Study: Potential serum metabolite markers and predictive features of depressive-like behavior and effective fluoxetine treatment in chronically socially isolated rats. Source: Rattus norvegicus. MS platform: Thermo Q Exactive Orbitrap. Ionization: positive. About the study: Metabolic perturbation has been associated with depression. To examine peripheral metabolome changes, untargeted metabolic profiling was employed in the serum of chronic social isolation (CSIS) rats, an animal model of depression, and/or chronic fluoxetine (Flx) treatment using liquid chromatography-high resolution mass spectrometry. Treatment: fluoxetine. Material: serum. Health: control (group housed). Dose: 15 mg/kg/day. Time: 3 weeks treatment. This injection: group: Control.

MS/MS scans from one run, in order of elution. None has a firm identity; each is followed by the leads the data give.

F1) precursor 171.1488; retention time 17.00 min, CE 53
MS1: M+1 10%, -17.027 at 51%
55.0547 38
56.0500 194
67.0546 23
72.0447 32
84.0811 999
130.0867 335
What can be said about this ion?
Ion C9H19N2O+, likely [M+H]+ of C9H18N2O; structure open. Confidence 0.72.
Chance of each structure for C9H18N2O [M+H]+: 3-Cyclohexyl-1,1-dimethylurea, CN(C)C(=O)NC1CCCCC1 22%; not listed 78%
Peaks: m/z 84.0811 C5H10N+; m/z 56.0500 C3H6N+

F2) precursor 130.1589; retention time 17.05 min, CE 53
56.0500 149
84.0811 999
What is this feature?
Ion formula probably C8H20N+. Much of the strong signal is not assigned to this ion. The spectrum may be mixed.

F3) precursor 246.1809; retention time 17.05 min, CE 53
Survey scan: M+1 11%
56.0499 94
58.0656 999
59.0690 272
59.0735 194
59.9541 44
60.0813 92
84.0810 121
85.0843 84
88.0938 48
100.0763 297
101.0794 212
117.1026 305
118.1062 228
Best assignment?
Ion formula probably C11H24N3O3+. Confidence 0.70.
Chance of each structure for C11H24N3O3 [M]+: C[N+](C)(C)CC(=O)NCCCCC(N)C(=O)O 41%; C[N+](C)(C)CC(=O)NC(CCCCN)C(=O)O (in silico) 5%; not listed 54%
Peaks: m/z 117.1026 C5H13N2O+; m/z 100.0763 C5H10NO+; m/z 84.0810 C5H10N+; m/z 60.0813 C3H10N+; m/z 58.0656 C3H8N+; m/z 56.0499 C3H6N+

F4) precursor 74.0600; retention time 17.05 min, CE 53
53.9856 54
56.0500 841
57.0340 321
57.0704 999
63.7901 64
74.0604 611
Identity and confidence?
Ion C3H8NO+, likely [M+H]+ of C3H7NO; structure open. Confidence 0.88. The spectrum may be mixed.
Chance of each structure for C3H7NO [M+H]+: Aminoacetone, CC(=O)CN 51%; not listed 49%
Peaks: m/z 74.0604 C3H8NO+ (precursor); m/z 57.0340 C3H5O+; m/z 56.0500 C3H6N+

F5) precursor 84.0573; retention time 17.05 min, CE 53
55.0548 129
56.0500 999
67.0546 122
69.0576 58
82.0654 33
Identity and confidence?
No formula scored well. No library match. The spectrum may be mixed.

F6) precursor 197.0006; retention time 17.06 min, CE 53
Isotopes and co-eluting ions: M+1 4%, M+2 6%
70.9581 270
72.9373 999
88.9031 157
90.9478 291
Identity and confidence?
Reads as iron adduct ion (FeC6H9N2O2+). Confidence 0.78.

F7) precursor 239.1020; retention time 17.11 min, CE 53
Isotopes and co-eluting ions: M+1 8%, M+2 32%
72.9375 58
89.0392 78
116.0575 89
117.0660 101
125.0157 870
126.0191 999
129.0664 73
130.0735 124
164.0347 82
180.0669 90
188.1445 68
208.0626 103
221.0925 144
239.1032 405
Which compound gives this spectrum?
Composition C13H17ClNO+; not identified further. The selected precursor is its M+1 isotope peak.

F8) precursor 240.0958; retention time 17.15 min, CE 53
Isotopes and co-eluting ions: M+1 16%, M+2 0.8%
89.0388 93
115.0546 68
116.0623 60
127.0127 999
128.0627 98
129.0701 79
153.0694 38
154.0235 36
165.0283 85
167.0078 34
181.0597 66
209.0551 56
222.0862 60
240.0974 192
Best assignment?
Composition C13H17ClNO+; not identified further. The selected precursor is its M+2 isotope peak.
